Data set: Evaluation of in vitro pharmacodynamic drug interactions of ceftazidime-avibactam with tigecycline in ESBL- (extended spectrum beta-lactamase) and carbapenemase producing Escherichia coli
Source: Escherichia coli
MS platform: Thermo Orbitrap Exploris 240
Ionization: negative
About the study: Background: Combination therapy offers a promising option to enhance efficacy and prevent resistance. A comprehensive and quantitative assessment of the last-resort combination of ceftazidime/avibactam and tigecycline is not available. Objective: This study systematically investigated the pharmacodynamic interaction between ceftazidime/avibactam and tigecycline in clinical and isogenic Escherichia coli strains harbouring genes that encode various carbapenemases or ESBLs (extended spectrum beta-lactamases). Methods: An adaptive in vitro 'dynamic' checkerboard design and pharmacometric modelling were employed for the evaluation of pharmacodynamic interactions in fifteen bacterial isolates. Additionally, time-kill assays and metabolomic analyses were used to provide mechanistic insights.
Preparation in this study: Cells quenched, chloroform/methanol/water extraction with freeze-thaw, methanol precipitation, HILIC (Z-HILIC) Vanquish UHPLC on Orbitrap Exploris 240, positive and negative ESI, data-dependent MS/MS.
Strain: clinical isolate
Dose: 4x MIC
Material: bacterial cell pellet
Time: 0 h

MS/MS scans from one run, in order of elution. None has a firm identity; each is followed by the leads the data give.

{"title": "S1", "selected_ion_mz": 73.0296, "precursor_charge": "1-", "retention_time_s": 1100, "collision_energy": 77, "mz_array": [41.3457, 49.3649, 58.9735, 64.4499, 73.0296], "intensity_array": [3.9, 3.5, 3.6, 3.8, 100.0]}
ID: Composition C3H5O2-; not identified further. This scan alone may not settle the call.

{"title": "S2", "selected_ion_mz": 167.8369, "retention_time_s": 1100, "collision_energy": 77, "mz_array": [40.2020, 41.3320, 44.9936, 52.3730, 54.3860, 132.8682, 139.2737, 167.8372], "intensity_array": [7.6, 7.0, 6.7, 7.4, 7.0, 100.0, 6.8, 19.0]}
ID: Likely inorganic or metal-containing ion. This scan alone may not settle the call. (p = 0.76)

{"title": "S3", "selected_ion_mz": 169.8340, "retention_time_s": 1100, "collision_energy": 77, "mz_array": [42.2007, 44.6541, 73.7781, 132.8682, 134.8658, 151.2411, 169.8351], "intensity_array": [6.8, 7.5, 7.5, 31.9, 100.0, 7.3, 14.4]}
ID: Likely inorganic or metal-containing ion. This scan alone may not settle the call. (p = 0.78)

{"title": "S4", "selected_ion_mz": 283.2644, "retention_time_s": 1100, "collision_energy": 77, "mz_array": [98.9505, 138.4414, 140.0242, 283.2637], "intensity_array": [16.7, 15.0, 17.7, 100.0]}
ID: Composition C18H35O2-; not identified further. This scan alone may not settle the call.

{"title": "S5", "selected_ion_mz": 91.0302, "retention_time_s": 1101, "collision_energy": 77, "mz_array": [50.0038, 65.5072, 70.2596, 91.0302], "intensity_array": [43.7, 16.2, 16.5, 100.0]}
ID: Likely formula C5H4N2 ([M-H]-, ion C5H3N2-). This scan alone may not settle the call. (p = 0.91).
Possible structures for C5H4N2 [M-H]- (probability): Pyrrole-2-carbonitrile, N#Cc1ccc[nH]1: 0.28 | 1H-pyrrole-3-carbonitrile, N#Cc1cc[nH]c1: 0.05 | other: 0.67
Peak formulas, by exact mass: 50.0038 C3N- (loss of C2H3N) | 91.0302 C5H3N2- (precursor)

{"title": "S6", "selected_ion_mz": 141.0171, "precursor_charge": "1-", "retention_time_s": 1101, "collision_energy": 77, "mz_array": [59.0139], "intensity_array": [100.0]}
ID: Best ion formula, uncertain: C4H6NaO4-. Another ion of the same compound would help confirm this. (p = 0.80).
Peak formulas, by exact mass: 59.0139 C2H3O2- (loss of C2H3NaO2)

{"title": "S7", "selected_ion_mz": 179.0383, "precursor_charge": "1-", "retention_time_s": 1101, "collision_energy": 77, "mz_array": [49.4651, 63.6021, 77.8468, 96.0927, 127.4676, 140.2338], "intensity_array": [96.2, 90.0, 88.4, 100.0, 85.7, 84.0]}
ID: Best ion formula, uncertain: C6H11O4S-. This scan alone may not settle the call. Some main peaks are unassigned, so the spectrum may be mixed.

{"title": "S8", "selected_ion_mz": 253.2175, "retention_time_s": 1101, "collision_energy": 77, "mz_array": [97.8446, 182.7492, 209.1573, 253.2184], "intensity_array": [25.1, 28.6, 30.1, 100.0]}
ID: Composition C16H29O2-; not identified further. This scan alone may not settle the call.

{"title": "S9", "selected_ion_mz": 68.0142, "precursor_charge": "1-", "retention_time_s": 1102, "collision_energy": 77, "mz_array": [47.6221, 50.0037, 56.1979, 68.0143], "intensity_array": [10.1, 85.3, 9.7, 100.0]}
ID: Likely formula C3H3NO ([M-H]-, ion C3H2NO-). This scan alone may not settle the call. (p = 0.84).
Peak formulas, by exact mass: 50.0037 C3N- (loss of H2O) | 68.0143 C3H2NO- (precursor)

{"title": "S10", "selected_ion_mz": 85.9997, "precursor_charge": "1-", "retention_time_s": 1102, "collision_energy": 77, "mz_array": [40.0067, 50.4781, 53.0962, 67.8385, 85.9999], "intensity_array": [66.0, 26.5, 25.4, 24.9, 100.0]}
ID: Composition CN3O2-; not identified further. This scan alone may not settle the call.

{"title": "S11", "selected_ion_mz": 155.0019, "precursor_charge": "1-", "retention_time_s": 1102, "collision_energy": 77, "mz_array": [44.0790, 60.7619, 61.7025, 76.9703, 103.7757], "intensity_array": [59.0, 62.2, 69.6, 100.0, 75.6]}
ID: Best ion formula, uncertain: C3H7O5S-. This scan alone may not settle the call.

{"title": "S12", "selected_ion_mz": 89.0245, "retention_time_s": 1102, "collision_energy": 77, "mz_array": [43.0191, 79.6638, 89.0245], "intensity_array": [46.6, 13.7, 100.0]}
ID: Composition C3H5O3-; not identified further. This scan alone may not settle the call. (p = 0.98).
Peak formulas, by exact mass: 43.0191 C2H3O- (loss of CH2O2) | 89.0245 C3H5O3- (precursor)

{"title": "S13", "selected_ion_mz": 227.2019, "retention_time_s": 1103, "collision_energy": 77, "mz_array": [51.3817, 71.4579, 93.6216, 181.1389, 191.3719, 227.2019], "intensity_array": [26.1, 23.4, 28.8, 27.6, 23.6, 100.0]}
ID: Composition C14H27O2-; not identified further. This scan alone may not settle the call. Some main peaks are unassigned, so the spectrum may be mixed.

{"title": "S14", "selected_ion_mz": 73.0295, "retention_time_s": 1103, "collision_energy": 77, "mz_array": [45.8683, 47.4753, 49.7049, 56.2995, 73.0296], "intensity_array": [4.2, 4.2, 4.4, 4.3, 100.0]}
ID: Best ion formula, uncertain: C3H5O2-. This scan alone may not settle the call.

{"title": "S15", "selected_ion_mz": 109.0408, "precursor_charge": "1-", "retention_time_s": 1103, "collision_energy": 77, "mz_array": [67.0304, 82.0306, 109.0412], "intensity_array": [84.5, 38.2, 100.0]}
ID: Likely formula C5H6N2O ([M-H]-, ion C5H5N2O-). (p = 0.99).
Peak formulas, by exact mass: 67.0304 C3H3N2- (loss of C2H2O) | 82.0306 C4H4NO- (loss of HCN) | 109.0412 C5H5N2O- (precursor)
